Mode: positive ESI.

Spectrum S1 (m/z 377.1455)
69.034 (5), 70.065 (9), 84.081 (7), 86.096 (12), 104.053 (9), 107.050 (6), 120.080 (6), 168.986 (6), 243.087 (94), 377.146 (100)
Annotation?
Tentatively Riboflavin, Cc1cc2nc3c(=O)[nH]c(=O)nc-3n(CC(O)C(O)C(O)CO)c2cc1C (C17H20N4O6, [M+H]+). Class: Pteridines and derivatives. Confidence 0.69. Eluted at 152 s.
Ranked candidates for C17H20N4O6 [M+H]+: Riboflavin, Cc1cc2nc3c(=O)[nH]c(=O)nc-3n(CC(O)C(O)C(O)CO)c2cc1C (0.69) | Cc1cc2nc(-c3nnco3)c(=O)n(CC(O)C(O)C(O)CO)c2cc1C (0.08) | Cc1cccc2c1nc1c(=O)n(C)c(=O)nc-1n2CC(O)C(O)C(O)CO (0.07) | Cc1cc2nc3[nH]c(=O)n(CC(O)C(O)C(O)CO)c(=O)c3nc2cc1C (0.06) | other (0.10)
Assigned peaks: 377.146 = C17H21N4O6+ (precursor) | 243.087 = C12H11N4O2+ | 120.080 = C8H10N+ | 107.050 = C7H7O+ | 86.096 = C5H12N+ | 84.081 = C5H10N+ | 70.065 = C4H8N+ | 69.034 = C4H5O+

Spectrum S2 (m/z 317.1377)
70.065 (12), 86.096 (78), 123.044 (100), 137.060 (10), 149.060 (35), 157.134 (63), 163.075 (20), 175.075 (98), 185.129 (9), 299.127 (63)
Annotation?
Precursor loses H2O to 299.127. Fragments with one fitting formula: 157.134 C8H17N2O+, 137.060 C8H9O2+, 123.044 C7H7O2+, 86.096 C5H12N+, 70.065 C4H8N+. Tentative formulas, best first: C12H22N4O4P+ (89% of fragment height). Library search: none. Eluted at 153 s.

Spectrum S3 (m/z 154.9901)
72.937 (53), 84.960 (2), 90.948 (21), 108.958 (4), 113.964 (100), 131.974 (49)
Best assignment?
Likely inorganic or metal-containing ion. Confidence 0.80. Eluted at 153 s.

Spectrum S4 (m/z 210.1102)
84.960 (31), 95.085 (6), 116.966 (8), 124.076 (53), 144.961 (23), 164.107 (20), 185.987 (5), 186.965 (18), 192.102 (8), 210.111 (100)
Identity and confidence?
Fragments with one fitting formula: 95.085 C7H11+. No confident formula. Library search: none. Eluted at 154 s.

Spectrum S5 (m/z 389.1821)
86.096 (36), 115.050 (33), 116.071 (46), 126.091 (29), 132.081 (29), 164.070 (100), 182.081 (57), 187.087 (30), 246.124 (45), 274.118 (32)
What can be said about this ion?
Likely formula C19H24N4O5 ([M+H]+, ion C19H25N4O5+). Class: Carboxylic acids and derivatives. Confidence 0.76. Eluted at 154 s.
Ranked candidates for C19H24N4O5 [M+H]+: NC(CO)C(=O)NC(Cc1c[nH]c2ccccc12)C(=O)N1CCCC1C(=O)O (0.15) | NC(Cc1c[nH]c2ccccc12)C(=O)NC(CO)C(=O)N1CCCC1C(=O)O (0.04) | other (0.81)
Assigned peaks: 274.118 = C14H16N3O3+ | 246.124 = C13H16N3O2+ | 187.087 = C11H11N2O+ | 182.081 = C9H12NO3+ | 164.070 = C9H10NO2+ | 132.081 = C9H10N+ | 126.091 = C7H12NO+ | 116.071 = C5H10NO2+ | 115.050 = C4H7N2O2+ | 86.096 = C5H12N+

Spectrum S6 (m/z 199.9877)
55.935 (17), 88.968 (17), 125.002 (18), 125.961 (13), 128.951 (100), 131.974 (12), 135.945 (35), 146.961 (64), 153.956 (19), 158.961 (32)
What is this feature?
Likely inorganic or metal-containing ion. Confidence 0.80. Eluted at 155 s.

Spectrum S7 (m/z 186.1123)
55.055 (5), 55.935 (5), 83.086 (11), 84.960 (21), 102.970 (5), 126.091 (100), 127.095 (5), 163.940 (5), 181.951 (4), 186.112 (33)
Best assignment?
Likely formula C9H15NO3 ([M+H]+, ion C9H16NO3+). A better scan would help confirm this. Confidence 0.72. Eluted at 157 s.
Assigned peaks: 186.112 = C9H16NO3+ (precursor) | 126.091 = C7H12NO+ | 83.086 = C6H11+ | 55.055 = C4H7+

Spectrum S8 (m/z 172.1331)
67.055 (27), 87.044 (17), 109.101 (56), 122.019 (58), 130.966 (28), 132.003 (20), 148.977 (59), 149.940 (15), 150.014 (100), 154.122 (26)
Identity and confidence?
Ion formula C9H18NO2+; adduct and structure open. Much of the strong signal is not assigned to this ion. Eluted at 158 s.

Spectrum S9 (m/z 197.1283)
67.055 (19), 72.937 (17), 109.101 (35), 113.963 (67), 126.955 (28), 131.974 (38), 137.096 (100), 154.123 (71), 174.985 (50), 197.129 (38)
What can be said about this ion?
Best ion formula, uncertain: C10H17N2O2+. Confidence 0.86. Eluted at 158 s.
Ranked candidates for C10H16N2O2 [M+H]+: Astroyurea, CC=CC1COC2(C)NC(=O)NCC12 (0.07) | 9-methyl-1,3-diazaspiro[5.5]undecane-2,4-dione, CC1CCC2(CC1)CC(=O)NC(=O)N2 (0.06) | Akodionine, CC(C)C1NC(=O)N2C(=O)CCCC12 (0.05) | other (0.82)
Assigned peaks: 197.129 = C10H17N2O2+ (precursor) | 154.123 = C9H16NO+ | 137.096 = C9H13O+ | 109.101 = C8H13+ | 67.055 = C5H7+

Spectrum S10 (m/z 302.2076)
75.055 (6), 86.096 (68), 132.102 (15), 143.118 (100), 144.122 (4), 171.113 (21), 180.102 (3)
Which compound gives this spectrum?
Tentatively Gly-Leu-Ile, CCC(C)C(NC(=O)C(CC(C)C)NC(=O)CN)C(=O)O or a related isomer (C14H27N3O4, [M+H]+). Confidence 0.50. Eluted at 158 s.
Ranked candidates for C14H27N3O4 [M+H]+: Gly-Ile-Ile, CCC(C)C(NC(=O)C(NC(=O)CN)C(C)CC)C(=O)O (0.17) | Gly-Leu-Ile, CCC(C)C(NC(=O)C(CC(C)C)NC(=O)CN)C(=O)O (0.05) | Gly-Ile-Leu, CCC(C)C(NC(=O)CN)C(=O)NC(CC(C)C)C(=O)O (0.04) | other (0.74)
Assigned peaks: 171.113 = C8H15N2O2+ | 143.118 = C7H15N2O+ | 132.102 = C6H14NO2+ | 86.096 = C5H12N+ | 75.055 = C2H7N2O+

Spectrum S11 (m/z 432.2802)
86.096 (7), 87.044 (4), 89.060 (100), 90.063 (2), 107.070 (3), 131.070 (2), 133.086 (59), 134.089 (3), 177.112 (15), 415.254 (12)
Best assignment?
Likely Nonaethylene glycol, OCCOCCOCCOCCOCCOCCOCCOCCOCCO (C18H38O10, [M+NH4]+). Class: Organooxygen compounds. Confidence 0.88. Eluted at 158 s.
Ranked candidates for C18H38O10 [M+NH4]+: Nonaethylene glycol, OCCOCCOCCOCCOCCOCCOCCOCCOCCO (0.88) | other (0.12)
Assigned peaks: 415.254 = C18H39O10+ | 177.112 = C8H17O4+ (*CCOCCOCCOCCO) | 133.086 = C6H13O3+ (*CCOCCOCCO) | 89.060 = C4H9O2+ (*CCOCCO) | 87.044 = C4H7O2+

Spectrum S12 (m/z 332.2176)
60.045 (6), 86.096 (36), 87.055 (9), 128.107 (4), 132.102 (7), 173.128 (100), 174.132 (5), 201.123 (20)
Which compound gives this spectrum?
Tentatively Ser-Ile-Leu, CCC(C)C(NC(=O)C(N)CO)C(=O)NC(CC(C)C)C(=O)O or a related isomer (C15H29N3O5, [M+H]+). Confidence 0.51. Eluted at 158 s.
Ranked candidates for C15H29N3O5 [M+H]+: Ser-Ile-Ile, CCC(C)C(NC(=O)C(NC(=O)C(N)CO)C(C)CC)C(=O)O (0.16) | Ser-Ile-Leu, CCC(C)C(NC(=O)C(N)CO)C(=O)NC(CC(C)C)C(=O)O (0.10) | Ser-Leu-Leu, CC(C)CC(NC(=O)C(CC(C)C)NC(=O)C(N)CO)C(=O)O (0.04) | Ser-Leu-Ile, CCC(C)C(NC(=O)C(CC(C)C)NC(=O)C(N)CO)C(=O)O (0.04) | other (0.66)
Assigned peaks: 201.123 = C9H17N2O3+ | 173.128 = C8H17N2O2+ | 132.102 = C6H14NO2+ | 87.055 = C3H7N2O+ | 86.096 = C5H12N+ | 60.045 = C2H6NO+

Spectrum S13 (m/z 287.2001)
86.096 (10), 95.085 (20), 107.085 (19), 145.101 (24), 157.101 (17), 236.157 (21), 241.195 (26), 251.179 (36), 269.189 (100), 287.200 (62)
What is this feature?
Precursor loses H2O to 269.189, 2 H2O to 251.179, CH2O2 to 241.195. Fragments with one fitting formula: 157.101 C12H13+, 145.101 C11H13+, 107.085 C8H11+, 95.085 C7H11+, 86.096 C5H12N+. No confident formula. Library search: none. Eluted at 159 s.

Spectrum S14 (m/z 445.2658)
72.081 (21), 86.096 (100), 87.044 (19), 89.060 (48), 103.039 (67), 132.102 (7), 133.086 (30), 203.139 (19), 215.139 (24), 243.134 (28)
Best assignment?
Likely formula C20H36N4O7 ([M+H]+, ion C20H37N4O7+). Confidence 0.89. Eluted at 160 s.
Assigned peaks: 243.134 = C11H19N2O4+ | 215.139 = C10H19N2O3+ | 203.139 = C9H19N2O3+ | 133.086 = C6H13O3+ | 132.102 = C6H14NO2+ | 103.039 = C4H7O3+ | 89.060 = C4H9O2+ | 87.044 = C4H7O2+ | 86.096 = C5H12N+ | 72.081 = C4H10N+

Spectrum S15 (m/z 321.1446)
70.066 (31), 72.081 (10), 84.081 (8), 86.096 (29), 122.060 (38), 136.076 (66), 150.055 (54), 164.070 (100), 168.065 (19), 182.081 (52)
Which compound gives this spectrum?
Ion formula C16H21N2O5+; adduct and structure open. A better scan would help confirm this. Confidence 0.96. Eluted at 160 s.
Assigned peaks: 182.081 = C9H12NO3+ | 168.065 = C8H10NO3+ | 164.070 = C9H10NO2+ | 150.055 = C8H8NO2+ | 136.076 = C8H10NO+ | 122.060 = C7H8NO+ | 86.096 = C5H12N+ | 84.081 = C5H10N+ | 72.081 = C4H10N+ | 70.066 = C4H8N+

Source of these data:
Organism or sample type: Mus musculus
Mass spectrometer: Q Exactive
Preparation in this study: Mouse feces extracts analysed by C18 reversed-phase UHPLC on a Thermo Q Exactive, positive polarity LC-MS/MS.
Sample metadata: material: feces; medium: high-fat diet; genotype: Fpr1 knockout
Project: SEED - Fpr1
Accession: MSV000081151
